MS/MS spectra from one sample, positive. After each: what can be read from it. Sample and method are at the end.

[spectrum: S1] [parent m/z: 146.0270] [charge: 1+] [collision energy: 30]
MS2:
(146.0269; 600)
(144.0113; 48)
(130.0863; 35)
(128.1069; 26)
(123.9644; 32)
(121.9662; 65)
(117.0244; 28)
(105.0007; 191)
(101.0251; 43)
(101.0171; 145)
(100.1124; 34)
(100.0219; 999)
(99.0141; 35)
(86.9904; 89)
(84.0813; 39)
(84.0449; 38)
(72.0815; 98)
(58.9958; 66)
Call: Losses from the precursor: CH2O2 to 100.0219. Main product ions: 105.0007 C3H5O2S+, 100.0219 C4H6NS+, 86.9904 C3H3OS+, 58.9958 C2H3S+. C5H8NO2S+; most likely C5H7NO2S as [M+H]+. No structure assigned. Class: Carboxylic acids and derivatives. Estimated probability 0.70. Observed at 642 s.
Chance of each structure: 0.15 2-methyl-4,5-dihydro-1,3-thiazole-4-carboxylic acid, CC1=NC(C(=O)O)CS1 as [M+H]+; 0.07 N-acetyl-l-cysteine, CC(=O)NC(CS)C(=O)O as [M+H-H2O]+; 0.04 2-(ethynylamino)-3-sulfanylpropanoic acid, C#CNC(CS)C(=O)O as [M+H]+; 0.03 3,4-dihydro-2H-1,4-thiazine-3-carboxylic acid, O=C(O)C1CSC=CN1 as [M+H]+ (in silico); 0.71 something else

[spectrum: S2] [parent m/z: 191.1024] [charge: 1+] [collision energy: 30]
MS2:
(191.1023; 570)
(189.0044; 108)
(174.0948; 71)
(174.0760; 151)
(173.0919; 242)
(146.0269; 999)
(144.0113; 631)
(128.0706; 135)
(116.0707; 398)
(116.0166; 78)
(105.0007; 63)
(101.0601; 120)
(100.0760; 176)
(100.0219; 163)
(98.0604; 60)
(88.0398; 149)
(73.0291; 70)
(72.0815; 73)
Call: Losses from the precursor: NH3 to 174.0760, H2O to 173.0919, C2H5NO2 to 116.0707. Fragments: 174.0760 C7H12NO4+, 173.0919 C7H13N2O3+, 128.0706 C6H10NO2+, 116.0707 C5H10NO2+, 100.0760 C5H10NO+, 88.0398 C3H6NO2+. C7H15N2O4+; most likely C7H14N2O4 as [M+H]+. No structure assigned. Observed at 636 s.

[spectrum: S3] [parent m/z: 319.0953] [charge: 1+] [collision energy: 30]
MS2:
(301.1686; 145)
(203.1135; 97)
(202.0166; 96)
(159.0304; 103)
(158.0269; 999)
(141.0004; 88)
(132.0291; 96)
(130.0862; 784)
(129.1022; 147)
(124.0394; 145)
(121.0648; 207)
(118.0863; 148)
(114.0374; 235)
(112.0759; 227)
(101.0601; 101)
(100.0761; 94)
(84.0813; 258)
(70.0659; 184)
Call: Low-mass fragments fit 118.0863 C5H12NO2+, 84.0813 C5H10N+, 70.0659 C4H8N+. Tentative formulas, best first: C12H19N2O6S+ (85% of fragment height). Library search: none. Observed at 640 s.

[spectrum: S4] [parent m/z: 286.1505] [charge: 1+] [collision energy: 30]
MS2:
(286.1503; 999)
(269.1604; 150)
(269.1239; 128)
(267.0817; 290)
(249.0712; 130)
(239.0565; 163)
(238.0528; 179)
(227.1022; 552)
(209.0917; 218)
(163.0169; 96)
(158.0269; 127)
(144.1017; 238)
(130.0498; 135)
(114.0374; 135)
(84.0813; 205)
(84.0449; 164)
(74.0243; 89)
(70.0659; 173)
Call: Losses from the precursor: NH3 to 269.1239. Main product ions: 227.1022 C10H15N2O4+, 209.0917 C10H13N2O3+, 144.1017 C7H14NO2+, 84.0813 C5H10N+, 84.0449 C4H6NO+, 70.0659 C4H8N+. Best ion formula, uncertain: C11H20N5O4+. Estimated probability 0.65. Observed at 642 s.
Chance of each structure for C11H19N5O4 [M+H]+: 0.25 cyclo(L-arginyl-glutamyl), N=C(N)NCCCC1NC(=O)C(CCC(=O)O)NC1=O; 0.05 NC(N)=NCCCC(NC(=O)C1CCC(=O)N1)C(=O)O; 0.70 something else

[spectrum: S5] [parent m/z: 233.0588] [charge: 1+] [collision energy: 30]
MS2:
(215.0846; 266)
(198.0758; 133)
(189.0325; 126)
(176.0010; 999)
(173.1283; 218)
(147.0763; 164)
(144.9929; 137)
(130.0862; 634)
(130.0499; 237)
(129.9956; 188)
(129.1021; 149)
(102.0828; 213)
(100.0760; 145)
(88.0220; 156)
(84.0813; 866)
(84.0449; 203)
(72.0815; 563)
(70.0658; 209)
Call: Best ion formula, uncertain: C8H13N2O4S+. A better scan would help confirm this. Estimated probability 0.80. Observed at 636 s.

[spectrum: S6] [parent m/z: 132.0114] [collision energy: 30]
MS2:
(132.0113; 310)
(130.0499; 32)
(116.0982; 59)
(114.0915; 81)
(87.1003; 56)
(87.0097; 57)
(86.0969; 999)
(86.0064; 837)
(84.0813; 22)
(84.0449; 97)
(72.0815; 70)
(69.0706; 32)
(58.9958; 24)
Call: Losses from the precursor: CH2O2 to 86.0064. Ion formula C4H6NO2S+; adduct and structure open. May be an in-source fragment. The spectrum may be mixed. Observed at 635 s.

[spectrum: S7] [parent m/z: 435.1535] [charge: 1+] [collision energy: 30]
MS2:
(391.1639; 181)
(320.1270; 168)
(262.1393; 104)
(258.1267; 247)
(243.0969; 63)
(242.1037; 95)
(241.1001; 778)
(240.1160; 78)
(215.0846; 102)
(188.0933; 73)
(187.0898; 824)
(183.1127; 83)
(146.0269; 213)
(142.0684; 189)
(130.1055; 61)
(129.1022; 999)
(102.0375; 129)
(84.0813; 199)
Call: Losses from the precursor: CO2 to 391.1639. Low-mass fragments fit 84.0813 C5H10N+. Tentative formulas, best first: C16H27N4O8S+ (94% of fragment height). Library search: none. Observed at 638 s.

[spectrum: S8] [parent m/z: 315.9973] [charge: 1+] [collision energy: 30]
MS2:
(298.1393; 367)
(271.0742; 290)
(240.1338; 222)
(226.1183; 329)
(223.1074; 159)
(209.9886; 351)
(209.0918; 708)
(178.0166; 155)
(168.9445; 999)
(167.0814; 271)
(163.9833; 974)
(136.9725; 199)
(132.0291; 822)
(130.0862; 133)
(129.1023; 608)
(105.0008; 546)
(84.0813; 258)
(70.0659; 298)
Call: Low-mass fragments fit 84.0813 C5H10N+, 70.0659 C4H8N+. Tentative formulas, best first: C7H12NO9P2+ (48% of fragment height). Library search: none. Observed at 640 s.

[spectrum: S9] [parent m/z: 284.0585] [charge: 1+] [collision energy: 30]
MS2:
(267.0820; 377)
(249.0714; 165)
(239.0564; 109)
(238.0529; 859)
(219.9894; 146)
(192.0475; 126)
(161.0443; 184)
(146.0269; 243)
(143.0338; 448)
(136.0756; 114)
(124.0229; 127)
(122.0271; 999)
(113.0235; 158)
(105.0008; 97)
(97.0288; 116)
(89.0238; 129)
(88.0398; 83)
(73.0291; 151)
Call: Losses from the precursor: CH2O2 to 238.0529. Tentative formulas, best first: C12H14NO5S+ (73% of fragment height). If right, neutral C12H13NO5S, [M+H]+. Under C12H14NO5S+: main product ions: 238.0529 C11H12NO3S+, 143.0338 C6H7O4+, 122.0271 C3H8NO2S+. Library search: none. The spectrum may be mixed. Observed at 639 s.

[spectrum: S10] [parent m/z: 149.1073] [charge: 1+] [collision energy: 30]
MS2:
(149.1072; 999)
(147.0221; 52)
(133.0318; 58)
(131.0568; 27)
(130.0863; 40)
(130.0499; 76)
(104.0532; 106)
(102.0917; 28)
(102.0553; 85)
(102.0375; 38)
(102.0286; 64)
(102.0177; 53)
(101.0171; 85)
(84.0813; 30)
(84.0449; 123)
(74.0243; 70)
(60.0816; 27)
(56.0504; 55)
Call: Low-mass fragments fit 84.0813 C5H10N+, 60.0816 C3H10N+, 56.0504 C3H6N+. No formula scored well. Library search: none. Observed at 638 s.

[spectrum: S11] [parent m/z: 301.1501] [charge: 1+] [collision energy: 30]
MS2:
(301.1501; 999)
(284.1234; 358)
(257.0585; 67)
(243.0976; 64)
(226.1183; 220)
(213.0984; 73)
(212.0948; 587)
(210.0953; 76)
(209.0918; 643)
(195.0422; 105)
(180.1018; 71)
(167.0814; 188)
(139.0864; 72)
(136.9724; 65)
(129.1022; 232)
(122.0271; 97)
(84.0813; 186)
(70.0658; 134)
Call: Losses from the precursor: NH3 to 284.1234, C2H5NO2 to 226.1183. Main product ions: 284.1234 C12H18N3O5+, 209.0918 C10H13N2O3+. Best ion formula, uncertain: C12H21N4O5+. Estimated probability 0.82. Observed at 646 s.

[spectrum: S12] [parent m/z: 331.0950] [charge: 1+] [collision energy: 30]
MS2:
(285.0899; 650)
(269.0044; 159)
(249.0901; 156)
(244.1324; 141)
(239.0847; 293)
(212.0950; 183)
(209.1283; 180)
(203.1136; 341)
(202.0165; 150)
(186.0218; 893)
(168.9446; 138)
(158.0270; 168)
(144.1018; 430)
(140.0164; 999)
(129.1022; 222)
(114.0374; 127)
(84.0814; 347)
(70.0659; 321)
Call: Losses from the precursor: CH2O2 to 285.0899. Peaks explained: 285.0899 C12H17N2O4S+, 186.0218 C7H8NO3S+, 144.1018 C7H14NO2+, 140.0164 C6H6NOS+. Best ion formula, uncertain: C13H19N2O6S+. Estimated probability 0.66. Observed at 640 s.

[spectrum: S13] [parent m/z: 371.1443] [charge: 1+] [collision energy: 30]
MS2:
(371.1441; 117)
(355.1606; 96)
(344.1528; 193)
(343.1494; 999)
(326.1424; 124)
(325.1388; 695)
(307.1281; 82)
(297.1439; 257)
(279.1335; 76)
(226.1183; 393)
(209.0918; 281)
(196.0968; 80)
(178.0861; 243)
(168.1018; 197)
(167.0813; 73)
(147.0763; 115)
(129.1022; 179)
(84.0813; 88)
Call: Losses from the precursor: CO to 343.1494, CH2O2 to 325.1388, C2H2O3 to 297.1439, C6H10O5 to 209.0918. Low-mass fragments fit 147.0763 C5H11N2O3+, 84.0813 C5H10N+. No formula scored well. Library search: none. Observed at 644 s.

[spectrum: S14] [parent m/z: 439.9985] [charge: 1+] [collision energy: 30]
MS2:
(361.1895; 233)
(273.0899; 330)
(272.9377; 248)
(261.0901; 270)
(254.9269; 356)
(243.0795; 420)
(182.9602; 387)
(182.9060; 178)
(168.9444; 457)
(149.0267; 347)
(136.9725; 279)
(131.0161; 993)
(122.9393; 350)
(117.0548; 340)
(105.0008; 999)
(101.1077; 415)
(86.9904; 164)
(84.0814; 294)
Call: Low-mass fragments fit 117.0548 C5H9O3+, 101.1077 C5H13N2+, 84.0814 C5H10N+. No formula scored well. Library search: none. Observed at 644 s.

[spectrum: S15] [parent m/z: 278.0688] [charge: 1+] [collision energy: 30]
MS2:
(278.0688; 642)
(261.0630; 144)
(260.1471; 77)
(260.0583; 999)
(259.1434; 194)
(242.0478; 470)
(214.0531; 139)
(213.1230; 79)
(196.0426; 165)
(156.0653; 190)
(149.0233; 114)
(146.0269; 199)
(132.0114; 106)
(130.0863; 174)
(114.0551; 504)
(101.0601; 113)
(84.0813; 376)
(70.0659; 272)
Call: Losses from the precursor: H2O to 260.0583, 2 H2O to 242.0478, CH2O2 + H2O to 214.0531, C5H8O4 to 146.0269. Assigned ions: 260.0583 C10H14NO5S+, 114.0551 C5H8NO2+. Best ion formula, uncertain: C10H16NO6S+. Estimated probability 0.52. Observed at 637 s.

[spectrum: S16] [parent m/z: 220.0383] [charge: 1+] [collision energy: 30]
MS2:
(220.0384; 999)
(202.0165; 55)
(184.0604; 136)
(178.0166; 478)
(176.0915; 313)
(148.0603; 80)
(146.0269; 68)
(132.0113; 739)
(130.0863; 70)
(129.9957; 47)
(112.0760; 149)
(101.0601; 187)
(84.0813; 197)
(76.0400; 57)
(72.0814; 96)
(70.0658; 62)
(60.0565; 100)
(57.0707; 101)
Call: Low-mass fragments fit 101.0601 C5H9O2+, 84.0813 C5H10N+, 57.0707 C4H9+. No formula scored well. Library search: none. Observed at 645 s.

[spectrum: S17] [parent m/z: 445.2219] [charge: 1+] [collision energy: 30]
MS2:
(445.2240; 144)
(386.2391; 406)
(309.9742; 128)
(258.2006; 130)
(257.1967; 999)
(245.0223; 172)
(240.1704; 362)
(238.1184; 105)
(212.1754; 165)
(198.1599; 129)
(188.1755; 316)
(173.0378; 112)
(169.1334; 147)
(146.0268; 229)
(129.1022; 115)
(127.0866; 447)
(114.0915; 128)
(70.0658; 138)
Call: Low-mass fragments fit 70.0658 C4H8N+. No formula scored well. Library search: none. Observed at 640 s.

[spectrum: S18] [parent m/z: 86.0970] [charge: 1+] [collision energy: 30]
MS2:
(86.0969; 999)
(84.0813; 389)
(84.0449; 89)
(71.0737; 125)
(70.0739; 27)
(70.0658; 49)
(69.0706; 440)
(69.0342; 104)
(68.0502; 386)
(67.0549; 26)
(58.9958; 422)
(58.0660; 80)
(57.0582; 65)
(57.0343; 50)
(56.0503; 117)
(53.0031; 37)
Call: Losses from the precursor: NH3 to 69.0706, C2H4 to 58.0660. Main product ions: 70.0658 C4H8N+, 69.0706 C5H9+, 58.0660 C3H8N+, 56.0503 C3H6N+. C5H12N+; most likely C5H11N as [M+H]+. No structure assigned. Observed at 638 s.

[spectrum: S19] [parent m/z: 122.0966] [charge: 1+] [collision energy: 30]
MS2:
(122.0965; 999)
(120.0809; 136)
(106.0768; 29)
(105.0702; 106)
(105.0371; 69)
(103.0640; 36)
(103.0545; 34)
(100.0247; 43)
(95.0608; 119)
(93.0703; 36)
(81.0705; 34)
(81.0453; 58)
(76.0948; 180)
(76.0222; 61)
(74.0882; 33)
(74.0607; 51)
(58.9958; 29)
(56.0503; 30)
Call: Losses from the precursor: NH3 to 105.0702. Best ion formula, uncertain: C8H12N+. This ion alone may not settle the call. Observed at 635 s.

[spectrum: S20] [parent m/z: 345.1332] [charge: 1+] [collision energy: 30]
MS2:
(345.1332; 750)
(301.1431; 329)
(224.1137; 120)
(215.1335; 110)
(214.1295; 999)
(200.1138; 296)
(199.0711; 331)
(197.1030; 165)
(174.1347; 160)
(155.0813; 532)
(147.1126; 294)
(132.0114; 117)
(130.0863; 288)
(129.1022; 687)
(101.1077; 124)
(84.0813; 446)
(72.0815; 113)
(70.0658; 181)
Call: Losses from the precursor: CO2 to 301.1431. Low-mass fragments fit 147.1126 C6H15N2O2+, 84.0813 C5H10N+, 70.0658 C4H8N+. Tentative formulas, best first: C12H21N6O4S+ (93% of fragment height). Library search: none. Observed at 641 s.

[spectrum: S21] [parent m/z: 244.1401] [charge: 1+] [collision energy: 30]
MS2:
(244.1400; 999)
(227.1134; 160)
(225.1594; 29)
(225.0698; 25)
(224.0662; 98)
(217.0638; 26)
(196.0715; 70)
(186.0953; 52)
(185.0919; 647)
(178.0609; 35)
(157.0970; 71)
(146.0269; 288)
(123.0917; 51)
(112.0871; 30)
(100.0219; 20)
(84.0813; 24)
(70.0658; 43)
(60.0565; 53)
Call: Losses from the precursor: NH3 to 227.1134. Peaks explained: 227.1134 C9H15N4O3+, 185.0919 C8H13N2O3+. Best ion formula, uncertain: C9H18N5O3+. Estimated probability 0.65. Observed at 639 s.

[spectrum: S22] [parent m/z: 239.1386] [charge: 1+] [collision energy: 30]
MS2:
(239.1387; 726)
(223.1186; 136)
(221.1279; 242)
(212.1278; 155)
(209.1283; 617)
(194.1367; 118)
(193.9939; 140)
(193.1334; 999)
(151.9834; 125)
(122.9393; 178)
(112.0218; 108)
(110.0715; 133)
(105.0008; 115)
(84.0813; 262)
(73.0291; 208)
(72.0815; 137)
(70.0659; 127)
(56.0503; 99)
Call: Losses from the precursor: H2O to 221.1279, HCN to 212.1278, CH2O to 209.1283, CH2O2 to 193.1334. Fragment formulas: 209.1283 C11H17N2O2+, 193.1334 C11H17N2O+, 84.0813 C5H10N+. Best ion formula, uncertain: C12H19N2O3+. Estimated probability 0.65. Observed at 644 s.

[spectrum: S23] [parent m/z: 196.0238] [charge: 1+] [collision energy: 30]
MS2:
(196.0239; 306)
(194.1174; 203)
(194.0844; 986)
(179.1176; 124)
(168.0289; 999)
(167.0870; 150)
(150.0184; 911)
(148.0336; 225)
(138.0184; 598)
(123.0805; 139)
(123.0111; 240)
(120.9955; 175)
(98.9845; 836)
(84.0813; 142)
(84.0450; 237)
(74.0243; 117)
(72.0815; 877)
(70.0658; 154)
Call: Losses from the precursor: CO to 168.0289, CH2O2 to 150.0184. Low-mass fragments fit 84.0450 C4H6NO+, 74.0243 C2H4NO2+. No formula scored well. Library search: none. Observed at 642 s.

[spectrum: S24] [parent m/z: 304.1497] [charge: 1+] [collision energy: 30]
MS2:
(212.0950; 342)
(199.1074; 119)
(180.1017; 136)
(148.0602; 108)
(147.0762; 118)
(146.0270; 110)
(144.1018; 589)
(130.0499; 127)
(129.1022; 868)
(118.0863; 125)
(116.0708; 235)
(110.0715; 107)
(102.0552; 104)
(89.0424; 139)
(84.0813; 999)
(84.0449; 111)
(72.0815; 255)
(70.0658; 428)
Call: Fragment formulas: 129.1022 C6H13N2O+, 84.0813 C5H10N+. Best ion formula, uncertain: C12H22N3O6+. Class: Carboxylic acids and derivatives. Estimated probability 0.84. Observed at 634 s.
Chance of each structure for C12H21N3O6 [M+H]+: 0.10 N5-Acetyl-N2-gamma-L-glutamyl-L-ornithine, CC(=O)NCCCC(NC(=O)CCC(N)C(=O)O)C(=O)O; 0.06 Gly-Val-Glu, CC(C)C(NC(=O)CN)C(=O)NC(CCC(=O)O)C(=O)O; 0.84 something else

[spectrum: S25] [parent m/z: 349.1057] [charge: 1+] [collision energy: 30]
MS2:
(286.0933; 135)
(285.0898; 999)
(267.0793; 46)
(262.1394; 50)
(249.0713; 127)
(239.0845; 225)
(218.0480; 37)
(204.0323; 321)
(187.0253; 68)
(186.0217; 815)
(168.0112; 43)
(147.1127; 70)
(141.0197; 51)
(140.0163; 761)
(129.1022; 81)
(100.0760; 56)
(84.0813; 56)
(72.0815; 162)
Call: Likely iron adduct ion: FeC12H25N2O6+. Estimated probability 0.67. Observed at 644 s.

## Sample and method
Organism or sample type: Mus musculus gut microbiota
Instrument: Thermo Q Exactive Orbitrap
Sample: time: 24 h; dose: 4 g/L; material: culture medium of fecal microbiota; treatment: 13C-cellulose; method: HILIC positive mode; chromatography: HILIC; SeQuant ZIC-HILIC (150 x 2.1mm, 5um)
Dataset: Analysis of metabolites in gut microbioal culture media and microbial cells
